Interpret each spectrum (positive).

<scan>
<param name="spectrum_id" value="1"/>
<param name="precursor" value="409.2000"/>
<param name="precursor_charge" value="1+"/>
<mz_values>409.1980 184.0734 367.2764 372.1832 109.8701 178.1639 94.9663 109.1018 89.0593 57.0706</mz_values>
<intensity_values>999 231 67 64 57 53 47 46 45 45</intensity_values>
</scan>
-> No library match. Ranked ion formulas (unconfirmed): C25H29O5+ (score 0.14, explains 27%). Low-mass fragments fit 89.0593 C4H9O2+. Eluted at 6.6 min.

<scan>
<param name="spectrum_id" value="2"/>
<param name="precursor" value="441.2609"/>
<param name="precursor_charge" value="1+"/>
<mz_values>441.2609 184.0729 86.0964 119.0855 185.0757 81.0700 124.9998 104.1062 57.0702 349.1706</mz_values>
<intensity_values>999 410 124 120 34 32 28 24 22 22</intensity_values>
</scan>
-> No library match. Formula: undetermined. Low-mass fragments fit 119.0855 C9H11+, 86.0964 C5H12N+, 81.0700 C6H9+, 57.0702 C4H9+. Eluted at 6.6 min.

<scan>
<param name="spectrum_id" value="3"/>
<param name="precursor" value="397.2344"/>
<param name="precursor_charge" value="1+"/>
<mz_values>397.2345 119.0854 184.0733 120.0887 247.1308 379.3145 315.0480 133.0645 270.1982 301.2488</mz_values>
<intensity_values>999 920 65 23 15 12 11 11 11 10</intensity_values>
<label>"precursor" "C9H11+" "" "" "" "" "" "" "" ""</label>
</scan>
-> Tentative composition C23H34NaO4+. Another ion of the same compound would help confirm this. Eluted at 6.6 min.

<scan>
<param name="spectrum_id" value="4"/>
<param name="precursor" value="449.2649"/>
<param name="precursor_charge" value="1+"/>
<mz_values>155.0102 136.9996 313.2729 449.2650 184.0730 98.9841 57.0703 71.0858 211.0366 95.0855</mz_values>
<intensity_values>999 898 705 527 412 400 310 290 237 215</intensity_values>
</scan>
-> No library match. Formula: undetermined. Low-mass fragments fit 95.0855 C7H11+, 71.0858 C5H11+, 57.0703 C4H9+. Eluted at 6.6 min.

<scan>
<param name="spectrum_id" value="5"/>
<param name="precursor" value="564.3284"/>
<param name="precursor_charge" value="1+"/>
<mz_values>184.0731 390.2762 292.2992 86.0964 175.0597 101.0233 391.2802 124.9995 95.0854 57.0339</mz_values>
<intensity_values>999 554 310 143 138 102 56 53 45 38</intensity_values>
<label>"C5H15NO4P+" "C20H41NO4P+ (C7H10O5 lost)" "C20H38N+" "C5H12N+" "C7H11O5+" "C4H5O3+" "" "C2H6O4P+" "C7H11+" ""</label>
</scan>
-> C27H51NO9P+; most likely C27H50NO9P as [M+H]+. No structure assigned. Likely class: Glycerophospholipids. A better scan would help confirm this. Eluted at 6.6 min.

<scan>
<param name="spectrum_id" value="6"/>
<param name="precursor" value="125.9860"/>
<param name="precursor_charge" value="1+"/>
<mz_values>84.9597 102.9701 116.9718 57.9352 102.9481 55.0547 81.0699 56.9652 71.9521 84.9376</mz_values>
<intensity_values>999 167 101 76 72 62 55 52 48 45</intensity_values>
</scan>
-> Reads as inorganic or metal-containing ion. Eluted at 6.7 min.

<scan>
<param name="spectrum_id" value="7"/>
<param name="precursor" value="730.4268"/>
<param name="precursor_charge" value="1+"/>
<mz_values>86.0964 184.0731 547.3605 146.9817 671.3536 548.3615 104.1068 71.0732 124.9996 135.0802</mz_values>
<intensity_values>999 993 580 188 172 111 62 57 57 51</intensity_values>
<label>"C5H12N+" "" "" "C2H5NaO4P+" "C32H57NaO11P+ (C3H9N lost)" "" "C5H14NO+" "" "" "C9H11O+"</label>
</scan>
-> Tentative composition C35H66NNaO11P+. Likely class: Glycerophospholipids. Eluted at 6.7 min.

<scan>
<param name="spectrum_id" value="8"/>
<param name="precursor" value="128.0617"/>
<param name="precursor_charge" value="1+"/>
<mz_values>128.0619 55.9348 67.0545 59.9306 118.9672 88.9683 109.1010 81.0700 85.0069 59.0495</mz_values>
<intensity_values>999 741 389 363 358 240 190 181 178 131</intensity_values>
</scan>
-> Reads as inorganic or metal-containing ion. A better scan would help confirm this. Eluted at 6.7 min.

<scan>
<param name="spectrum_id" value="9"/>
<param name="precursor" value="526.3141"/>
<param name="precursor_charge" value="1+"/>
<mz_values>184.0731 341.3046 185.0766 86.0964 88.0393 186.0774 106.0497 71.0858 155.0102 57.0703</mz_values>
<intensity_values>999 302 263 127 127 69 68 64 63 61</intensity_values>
<label>"C5H15NO4P+" "C21H41O3+ (C3H8NO6P lost)" "" "C5H12N+" "C3H6NO2+" "" "C3H8NO3+" "C5H11+" "C3H8O5P+" "C4H9+"</label>
</scan>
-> Tentatively the lipid LPS 18:0 (C24H48NO9P, [M+H]+). Eluted at 6.7 min.

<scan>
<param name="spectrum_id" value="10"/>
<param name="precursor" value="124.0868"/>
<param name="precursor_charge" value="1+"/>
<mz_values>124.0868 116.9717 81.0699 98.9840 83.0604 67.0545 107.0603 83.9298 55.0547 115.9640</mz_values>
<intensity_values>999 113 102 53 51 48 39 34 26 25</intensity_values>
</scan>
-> The ion is C6H10N3+. Eluted at 6.7 min.

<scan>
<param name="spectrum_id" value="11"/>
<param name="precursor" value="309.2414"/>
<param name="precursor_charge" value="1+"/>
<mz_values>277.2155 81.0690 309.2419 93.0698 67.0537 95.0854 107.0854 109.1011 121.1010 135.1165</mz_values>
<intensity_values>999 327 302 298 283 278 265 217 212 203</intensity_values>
<label>"C18H29O2+ (CH4O lost)" "C6H9+" "precursor" "C7H9+" "C5H7+" "C7H11+" "C8H11+" "C8H13+" "C9H13+ (C10H20O3 lost)" "C10H15+ (C9H18O3 lost)"</label>
</scan>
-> Tentatively the lipid FA 18:3;O methyl ester (C19H32O3, [M+H]+). Eluted at 6.7 min.

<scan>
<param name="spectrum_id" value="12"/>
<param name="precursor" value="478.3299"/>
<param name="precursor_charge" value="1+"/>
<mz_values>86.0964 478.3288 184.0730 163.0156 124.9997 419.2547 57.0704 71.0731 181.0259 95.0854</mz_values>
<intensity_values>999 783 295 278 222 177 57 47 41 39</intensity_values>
<label>"C5H12N+" "precursor" "C5H15NO4P+" "C5H8O4P+" "C2H6O4P+" "C21H40O6P+ (C3H9N lost)" "C4H9+" "" "C5H10O5P+" ""</label>
</scan>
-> Likely the lipid LPC 16:0 (C24H50NO7P, [M+H-H2O]+). Eluted at 6.7 min.

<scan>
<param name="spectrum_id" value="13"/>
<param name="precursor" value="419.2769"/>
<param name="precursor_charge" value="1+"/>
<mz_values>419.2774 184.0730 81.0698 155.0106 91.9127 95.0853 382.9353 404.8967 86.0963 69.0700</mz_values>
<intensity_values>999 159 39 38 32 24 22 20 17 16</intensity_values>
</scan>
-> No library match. Formula: undetermined. Low-mass fragments fit 95.0853 C7H11+, 86.0963 C5H12N+, 81.0698 C6H9+, 69.0700 C5H9+. Eluted at 6.7 min.

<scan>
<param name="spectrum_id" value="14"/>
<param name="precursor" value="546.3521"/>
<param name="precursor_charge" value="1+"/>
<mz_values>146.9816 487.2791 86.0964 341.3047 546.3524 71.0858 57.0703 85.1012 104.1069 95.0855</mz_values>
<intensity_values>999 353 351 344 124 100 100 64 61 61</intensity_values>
<label>"C2H5NaO4P+" "C23H45NaO7P+ (C3H9N lost)" "C5H12N+" "C21H41O3+" "precursor" "C5H11+" "C4H9+" "C6H13+" "C5H14NO+" "C7H11+"</label>
</scan>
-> C26H54NNaO7P+; most likely C26H54NO7P as [M+Na]+. No structure assigned. Likely class: Glycerophospholipids. Eluted at 6.7 min.

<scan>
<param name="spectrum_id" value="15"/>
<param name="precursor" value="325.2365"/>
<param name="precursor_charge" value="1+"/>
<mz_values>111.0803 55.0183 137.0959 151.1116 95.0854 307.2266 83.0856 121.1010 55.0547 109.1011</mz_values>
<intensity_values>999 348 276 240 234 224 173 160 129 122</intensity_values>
<label>"C7H11O+" "C3H3O+" "C9H13O+ (C10H20O3 lost)" "C10H15O+ (C9H18O3 lost)" "C7H11+" "C19H31O3+ (H2O lost)" "C6H11+" "C9H13+" "C4H7+" "C8H13+"</label>
</scan>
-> Tentatively the lipid FA 18:3;O2 methyl ester (C19H32O4, [M+H]+). Eluted at 6.8 min.

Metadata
Organism: Mus musculus
MS platform: Q Exactive
Preparation in this study: Organ samples extracted and analysed by untargeted LC-MS/MS on a Q Exactive, MS1 scan range m/z 100-1500.
Sex: female
Material: heart
Dataset: ABX 3D Mouse Plates 22-28
Accession: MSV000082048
